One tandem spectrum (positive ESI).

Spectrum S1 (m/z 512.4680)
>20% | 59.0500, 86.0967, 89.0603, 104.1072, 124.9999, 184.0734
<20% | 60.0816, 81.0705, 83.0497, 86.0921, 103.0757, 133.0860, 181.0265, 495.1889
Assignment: Low-mass fragments fit 104.1072 C5H14NO+, 89.0603 C4H9O2+, 86.0967 C5H12N+, 81.0705 C6H9+, 60.0816 C3H10N+, 59.0500 C3H7O+. Often a marker: 104.1072 (choline), 89.0603 (polyethylene glycol unit); isomers are possible. It comes off at 6.3 min.

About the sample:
Source: Papio
MS platform: Q Exactive
Preparation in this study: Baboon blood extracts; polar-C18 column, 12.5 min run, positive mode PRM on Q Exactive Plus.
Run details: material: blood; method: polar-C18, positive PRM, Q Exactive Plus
Project: Massive UTEP BB Pos PRM 04192019
Repository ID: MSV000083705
